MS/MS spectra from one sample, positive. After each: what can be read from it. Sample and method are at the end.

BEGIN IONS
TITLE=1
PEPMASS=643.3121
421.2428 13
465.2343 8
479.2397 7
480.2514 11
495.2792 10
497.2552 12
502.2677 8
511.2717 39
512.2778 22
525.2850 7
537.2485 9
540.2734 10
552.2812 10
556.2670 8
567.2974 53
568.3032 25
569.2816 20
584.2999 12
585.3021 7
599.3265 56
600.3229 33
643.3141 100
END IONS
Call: Neutral losses: C5H8O4 to 511.2717, C6H10O4 to 497.2552. RT 1539 s.

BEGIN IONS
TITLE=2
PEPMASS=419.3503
55.0580 3
57.0706 5 C4H9+
71.0857 8 C5H11+
81.0688 3
85.1020 4
93.0709 5
95.0871 3
109.0650 8 C7H9O+
121.0670 4
127.1491 3
137.0595 100 C8H9O2+
138.0642 6
149.0225 8
149.0934 3
162.0688 3
163.0759 19
177.0907 48 C11H13O2+
178.0947 4
191.1073 26
192.1106 4
401.3443 3
419.3533 4 precursor
END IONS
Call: Ion formula probably C27H47O3+. This scan alone may not settle the call. RT 1543 s.

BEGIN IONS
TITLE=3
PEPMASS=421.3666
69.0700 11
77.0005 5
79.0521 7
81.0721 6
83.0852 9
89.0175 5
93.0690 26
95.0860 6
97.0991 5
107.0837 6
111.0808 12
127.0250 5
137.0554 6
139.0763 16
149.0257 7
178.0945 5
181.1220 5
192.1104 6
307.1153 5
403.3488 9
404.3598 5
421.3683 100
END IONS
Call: Ion formula probably C27H49O3+. RT 1540 s.

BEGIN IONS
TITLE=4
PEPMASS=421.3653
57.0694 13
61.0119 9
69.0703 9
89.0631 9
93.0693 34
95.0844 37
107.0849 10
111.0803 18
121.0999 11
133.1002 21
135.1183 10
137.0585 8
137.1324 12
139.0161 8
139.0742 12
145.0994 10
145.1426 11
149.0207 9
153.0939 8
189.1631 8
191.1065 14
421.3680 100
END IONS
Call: Ion formula C27H49O3+; adduct and structure open. RT 1539 s.

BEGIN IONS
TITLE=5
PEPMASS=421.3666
55.0538 7 C4H7+
57.0703 17 C4H9+
67.0548 9 C5H7+
69.0702 11 C5H9+
83.0858 11 C6H11+
91.0538 12 C7H7+
93.0698 23 C7H9+
95.0865 20
109.0995 10
111.0804 28 C7H11O+
121.0648 8 C8H9O+
133.1010 9 C10H13+
137.0599 52 C8H9O2+
137.1308 7
138.0627 12
139.0741 15 C8H11O2+
149.0227 7
163.0759 8
177.0913 25 C11H13O2+
191.1074 12
403.3573 21 C27H47O2+
421.3679 100 precursor
END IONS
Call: Ion C27H49O3+, likely [M+H]+ of C27H48O3; structure open. RT 1542 s.

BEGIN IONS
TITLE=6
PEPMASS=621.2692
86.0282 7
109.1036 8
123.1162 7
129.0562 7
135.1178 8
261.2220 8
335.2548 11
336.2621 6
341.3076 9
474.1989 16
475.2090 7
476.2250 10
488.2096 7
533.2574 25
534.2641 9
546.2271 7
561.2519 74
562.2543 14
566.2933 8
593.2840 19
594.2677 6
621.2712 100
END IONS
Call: Fragments with one fitting formula: 123.1162 C9H15+. RT 1537 s.

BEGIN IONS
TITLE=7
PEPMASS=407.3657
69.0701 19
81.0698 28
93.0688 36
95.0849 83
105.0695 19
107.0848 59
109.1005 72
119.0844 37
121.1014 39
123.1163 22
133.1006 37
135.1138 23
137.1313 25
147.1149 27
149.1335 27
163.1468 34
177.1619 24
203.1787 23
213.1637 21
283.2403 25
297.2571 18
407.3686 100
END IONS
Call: Tentative formulas, best first: C30H47+ (score 0.84, explains 82%). If C30H47+: fragments: 297.2571 C22H33+, 283.2403 C21H31+, 213.1637 C16H21+, 203.1787 C15H23+, 163.1468 C12H19+, 137.1313 C10H17+, 133.1006 C10H13+, 123.1163 C9H15+, 121.1014 C9H13+, 119.0844 C9H11+, 109.1005 C8H13+, 107.0848 C8H11+, 105.0695 C8H9+, 95.0849 C7H11+, 93.0688 C7H9+, 81.0698 C6H9+, 69.0701 C5H9+. RT 1543 s.

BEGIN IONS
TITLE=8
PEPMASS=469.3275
187.0366 97 C9H8NaO3+
188.0401 5
189.0385 3
205.0468 5 C9H10NaO4+
469.3283 100 precursor
END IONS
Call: Ion formula probably C28H46NaO4+. Another ion of the same compound would help confirm this. RT 1541 s.

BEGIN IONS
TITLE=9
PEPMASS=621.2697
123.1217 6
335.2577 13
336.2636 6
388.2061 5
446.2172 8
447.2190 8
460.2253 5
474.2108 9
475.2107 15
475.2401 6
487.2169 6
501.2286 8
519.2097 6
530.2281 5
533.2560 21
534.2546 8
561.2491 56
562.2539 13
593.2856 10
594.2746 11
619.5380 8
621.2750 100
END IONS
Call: Neutral losses: C2H4O2 to 561.2491, C6H10O4 to 475.2107. RT 1537 s.

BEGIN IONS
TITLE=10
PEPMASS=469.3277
45.0329 4 C2H5O+
187.0365 99 C9H8NaO3+
188.0398 10
205.0482 3
283.1765 2
469.3286 100 precursor
END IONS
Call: Ion formula probably C28H46NaO4+. Another ion of the same compound would help confirm this. RT 1543 s.

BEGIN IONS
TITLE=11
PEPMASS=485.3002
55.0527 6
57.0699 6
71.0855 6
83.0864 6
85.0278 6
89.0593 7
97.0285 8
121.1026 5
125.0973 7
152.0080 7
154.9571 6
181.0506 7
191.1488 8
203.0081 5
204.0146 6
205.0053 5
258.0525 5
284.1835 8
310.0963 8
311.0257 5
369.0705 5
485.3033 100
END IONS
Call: Ion formula probably C28H46KO4+. Another ion of the same compound would help confirm this. RT 1531 s.

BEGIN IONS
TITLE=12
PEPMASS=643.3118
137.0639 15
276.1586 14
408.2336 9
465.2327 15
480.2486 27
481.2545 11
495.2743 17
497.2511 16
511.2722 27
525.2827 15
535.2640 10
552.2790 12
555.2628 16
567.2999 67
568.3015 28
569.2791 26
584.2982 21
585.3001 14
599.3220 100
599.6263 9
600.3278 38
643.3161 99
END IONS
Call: Neutral losses: CO2 to 599.3220, C5H8O4 to 511.2722. RT 1538 s.

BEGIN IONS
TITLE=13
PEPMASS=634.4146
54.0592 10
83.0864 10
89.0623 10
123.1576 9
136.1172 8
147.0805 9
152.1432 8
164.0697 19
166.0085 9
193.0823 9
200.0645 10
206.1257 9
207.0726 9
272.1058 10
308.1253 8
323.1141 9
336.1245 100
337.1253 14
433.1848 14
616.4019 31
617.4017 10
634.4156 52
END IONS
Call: Fragments with one fitting formula: 152.1432 C10H18N+. RT 1539 s.

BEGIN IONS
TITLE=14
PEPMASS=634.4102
67.0549 10 C5H7+
79.0546 9 C6H7+
81.0695 8 C6H9+
112.0102 9
124.1149 8
138.1332 9
151.0746 21 C9H11O2+
166.0894 9
200.0730 12
302.1609 8 C15H20N5O2+
318.1141 8 C23H14N2+•
318.1363 9 C20H18N2O2+•
333.2153 12 C17H27N5O2+•
334.1042 13
336.1233 71 C21H14N5+
337.1262 33
447.3391 12
504.2397 9
616.3972 57 C40H50N5O+
617.3998 30
632.4041 18
634.4094 100 precursor
END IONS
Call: Ion formula probably C40H52N5O2+. RT 1541 s.
Candidates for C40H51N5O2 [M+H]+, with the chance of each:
CCCC(=O)Nc1cccc2c1[nH]c1c(C3=CC4(O)CCC=CCCCCN5CCC3C3(CC6C=CCCCCN6C43)C5)nccc12 (21%)
CCCC(=O)Nc1ccc2[nH]c3c(C4=CC5(O)CCC=CCCCCN6CCC4C4(CC7C=CCCCCN7C54)C6)nccc3c2c1 (15%)
CC(C)C(=O)Nc1cccc2c1[nH]c1c(C3=CC4(O)CCC=CCCCCN5CCC3C3(CC6C=CCCCCN6C43)C5)nccc12 (8%)
CC(C)C(=O)Nc1ccc2[nH]c3c(C4=CC5(O)CCC=CCCCCN6CCC4C4(CC7C=CCCCCN7C54)C6)nccc3c2c1 (6%)
not listed (50%)

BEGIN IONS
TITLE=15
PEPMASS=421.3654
57.0688 12 C4H9+
69.0696 18 C5H9+
71.0843 11 C5H11+
81.0713 11
83.0865 11
93.0698 43 C7H9+
95.0854 45 C7H11+
96.0884 10
107.0858 8 C8H11+
109.1027 11
111.0812 13
121.1011 9 C9H13+
123.0815 8
137.0590 60 C8H9O2+
138.0628 13
139.0743 10 C8H11O2+
163.0768 8
177.0907 33 C11H13O2+
178.0934 16
191.1085 20
403.3539 21 C27H47O2+
421.3673 100 precursor
END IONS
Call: Ion C27H49O3+, likely [M+H]+ of C27H48O3; structure open. RT 1542 s.

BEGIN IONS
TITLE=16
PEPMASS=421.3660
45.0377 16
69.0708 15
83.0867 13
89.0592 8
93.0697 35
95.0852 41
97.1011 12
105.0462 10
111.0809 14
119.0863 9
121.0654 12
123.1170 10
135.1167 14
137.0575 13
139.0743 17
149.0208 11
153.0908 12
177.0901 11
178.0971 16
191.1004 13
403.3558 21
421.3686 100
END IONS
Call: Tentative formulas, best first: C27H49O3+ (score 0.93, explains 49%). If C27H49O3+: main product ions: 403.3558 C27H47O2+, 177.0901 C11H13O2+, 153.0908 C9H13O2+, 139.0743 C8H11O2+, 135.1167 C10H15+, 123.1170 C9H15+, 111.0809 C7H11O+, 97.1011 C7H13+, 95.0852 C7H11+, 93.0697 C7H9+. Neutral losses: H2O to 403.3558. RT 1539 s.

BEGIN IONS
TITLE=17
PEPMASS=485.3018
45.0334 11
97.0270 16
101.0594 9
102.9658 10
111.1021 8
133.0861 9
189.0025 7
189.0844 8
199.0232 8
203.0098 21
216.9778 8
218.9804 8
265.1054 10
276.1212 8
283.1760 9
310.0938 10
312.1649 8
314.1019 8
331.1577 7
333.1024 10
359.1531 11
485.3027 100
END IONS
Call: Fragments with one fitting formula: 133.0861 C6H13O3+, 101.0594 C5H9O2+, 45.0334 C2H5O+. RT 1541 s.

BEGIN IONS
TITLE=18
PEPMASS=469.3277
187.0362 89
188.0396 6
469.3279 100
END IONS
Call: Ion formula probably C30H45O4+. This scan alone may not settle the call. RT 1530 s.

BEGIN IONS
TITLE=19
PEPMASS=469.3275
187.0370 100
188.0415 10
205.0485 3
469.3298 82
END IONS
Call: Ion formula C28H46NaO4+; adduct and structure open. Another ion of the same compound would help confirm this. RT 1542 s.

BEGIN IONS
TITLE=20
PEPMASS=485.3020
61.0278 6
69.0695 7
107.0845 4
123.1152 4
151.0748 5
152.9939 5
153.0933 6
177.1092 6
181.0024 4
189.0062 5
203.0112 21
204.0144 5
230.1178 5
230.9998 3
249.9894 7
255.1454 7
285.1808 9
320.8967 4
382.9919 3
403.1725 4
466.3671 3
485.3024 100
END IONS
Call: Fragments with one fitting formula: 107.0845 C8H11+, 69.0695 C5H9+, 61.0278 C2H5O2+. RT 1531 s.

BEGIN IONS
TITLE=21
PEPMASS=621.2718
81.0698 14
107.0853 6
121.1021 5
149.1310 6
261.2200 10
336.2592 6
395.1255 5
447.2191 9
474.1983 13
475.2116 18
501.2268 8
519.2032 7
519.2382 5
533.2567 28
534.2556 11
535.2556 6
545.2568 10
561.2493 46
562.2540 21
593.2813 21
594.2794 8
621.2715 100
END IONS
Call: Neutral losses: C2H4O2 to 561.2493. Fragments with one fitting formula: 107.0853 C8H11+, 81.0698 C6H9+. RT 1538 s.

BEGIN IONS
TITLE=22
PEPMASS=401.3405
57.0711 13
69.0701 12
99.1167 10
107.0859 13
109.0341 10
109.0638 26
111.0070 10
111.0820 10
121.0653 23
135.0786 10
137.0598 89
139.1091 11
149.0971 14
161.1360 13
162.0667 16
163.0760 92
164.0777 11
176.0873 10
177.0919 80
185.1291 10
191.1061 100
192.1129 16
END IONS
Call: Ion formula probably C27H45O2+. This scan alone may not settle the call. RT 1543 s.

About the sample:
Source: Nepenthes x ventrata
Mass spectrometer: Bruker Daltonics maXis series
Study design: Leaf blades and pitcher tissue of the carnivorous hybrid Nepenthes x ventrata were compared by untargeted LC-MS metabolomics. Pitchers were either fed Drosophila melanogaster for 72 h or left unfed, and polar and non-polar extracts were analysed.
Sample metadata: treatment: untreated (no prey); extract: polar (methanol buffer); material: leaf blade; method: concentrated injection, positive mode; time: 72 h
Dataset: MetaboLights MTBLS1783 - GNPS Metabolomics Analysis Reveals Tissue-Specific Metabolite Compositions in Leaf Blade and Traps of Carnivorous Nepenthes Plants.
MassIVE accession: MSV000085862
